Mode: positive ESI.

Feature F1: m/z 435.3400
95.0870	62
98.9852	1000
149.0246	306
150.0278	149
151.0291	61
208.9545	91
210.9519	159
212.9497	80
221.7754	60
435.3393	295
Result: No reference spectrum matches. Formula: undetermined. Low-mass fragments fit 149.0246 C8H5O3+, 95.0870 C7H11+. Observed at 55.2 min.

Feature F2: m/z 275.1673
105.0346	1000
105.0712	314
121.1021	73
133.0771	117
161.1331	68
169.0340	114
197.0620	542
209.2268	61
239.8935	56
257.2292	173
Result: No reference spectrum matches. Formula: undetermined. Low-mass fragments fit 105.0712 C8H9+. Observed at 56.2 min.

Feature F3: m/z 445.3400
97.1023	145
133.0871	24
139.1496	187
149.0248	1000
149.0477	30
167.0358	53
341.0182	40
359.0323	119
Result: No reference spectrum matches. Formula: undetermined. Low-mass fragments fit 139.1496 C10H19+, 97.1023 C7H13+. Observed at 57.0 min.

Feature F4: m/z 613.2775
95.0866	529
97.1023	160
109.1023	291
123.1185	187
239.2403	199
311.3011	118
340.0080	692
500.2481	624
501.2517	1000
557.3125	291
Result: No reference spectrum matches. Formula: undetermined. Low-mass fragments fit 123.1185 C9H15+, 109.1023 C8H13+, 97.1023 C7H13+, 95.0866 C7H11+. Observed at 58.8 min.

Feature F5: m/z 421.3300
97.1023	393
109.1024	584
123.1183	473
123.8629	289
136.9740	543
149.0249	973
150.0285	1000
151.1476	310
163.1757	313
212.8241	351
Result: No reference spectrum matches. Formula: undetermined. Low-mass fragments fit 123.1183 C9H15+, 109.1024 C8H13+, 97.1023 C7H13+. Observed at 53.5 min.

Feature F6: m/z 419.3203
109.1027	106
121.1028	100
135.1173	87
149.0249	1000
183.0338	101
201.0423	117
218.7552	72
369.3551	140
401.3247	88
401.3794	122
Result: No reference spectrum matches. Formula: undetermined. Low-mass fragments fit 121.1028 C9H13+, 109.1027 C8H13+. Observed at 58.7 min.

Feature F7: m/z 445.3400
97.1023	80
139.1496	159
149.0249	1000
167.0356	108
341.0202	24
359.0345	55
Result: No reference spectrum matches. Formula: undetermined. Low-mass fragments fit 139.1496 C10H19+, 97.1023 C7H13+. Observed at 56.0 min.

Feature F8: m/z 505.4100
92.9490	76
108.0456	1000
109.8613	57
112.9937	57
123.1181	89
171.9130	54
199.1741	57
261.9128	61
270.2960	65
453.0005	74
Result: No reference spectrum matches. Formula: undetermined. Low-mass fragments fit 123.1181 C9H15+, 108.0456 C6H6NO+. Observed at 55.2 min.

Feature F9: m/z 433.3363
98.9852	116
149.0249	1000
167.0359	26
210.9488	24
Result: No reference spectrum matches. Ranked ion formulas (unconfirmed): C24H49O4S+ (43% of fragment height). Observed at 58.0 min.

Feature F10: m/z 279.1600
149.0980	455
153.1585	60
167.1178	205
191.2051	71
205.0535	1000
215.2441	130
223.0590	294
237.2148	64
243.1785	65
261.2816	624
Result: Ion formula probably C16H23O4+. Much of the strong signal is not assigned to this ion. Observed at 54.4 min.

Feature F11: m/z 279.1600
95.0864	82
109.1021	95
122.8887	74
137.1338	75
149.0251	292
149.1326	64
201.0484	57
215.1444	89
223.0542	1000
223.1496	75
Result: C16H23O4+; most likely C16H22O4 as [M+H]+. No structure assigned. Observed at 54.4 min.

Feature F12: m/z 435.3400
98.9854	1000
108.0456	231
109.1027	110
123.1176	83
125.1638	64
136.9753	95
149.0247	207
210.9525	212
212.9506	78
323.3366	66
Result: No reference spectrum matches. Formula: undetermined. Low-mass fragments fit 149.0247 C8H5O3+, 109.1027 C8H13+, 108.0456 C6H6NO+. Observed at 54.3 min.

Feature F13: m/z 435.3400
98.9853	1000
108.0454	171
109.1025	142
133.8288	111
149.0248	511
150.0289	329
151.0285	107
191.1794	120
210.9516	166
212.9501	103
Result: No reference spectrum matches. Formula: undetermined. Low-mass fragments fit 109.1025 C8H13+, 108.0454 C6H6NO+. Observed at 56.3 min.

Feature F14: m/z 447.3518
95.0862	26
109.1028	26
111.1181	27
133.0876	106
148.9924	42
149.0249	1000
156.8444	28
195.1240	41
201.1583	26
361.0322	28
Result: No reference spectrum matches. Ranked ion formulas (unconfirmed): C25H51O4S+ (58% of fragment height). Low-mass fragments fit 133.0876 C6H13O3+. Observed at 53.5 min.

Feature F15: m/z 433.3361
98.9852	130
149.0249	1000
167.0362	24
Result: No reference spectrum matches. Ranked ion formulas (unconfirmed): C24H49O4S+ (46% of fragment height). Observed at 59.1 min.

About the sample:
Organism: Mus musculus
Instrument: LTQ Orbitrap Velos
Preparation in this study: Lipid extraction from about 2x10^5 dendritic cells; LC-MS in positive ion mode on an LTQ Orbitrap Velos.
This injection: material: dendritic cells; treatment: West Nile virus wild type (WNV-NY); time: 8 h; method: lipidomics, positive mode, LTQ Orbitrap Velos
Study: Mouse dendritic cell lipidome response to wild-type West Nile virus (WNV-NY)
Keywords: omics, proteomics, West Nile virus
MassIVE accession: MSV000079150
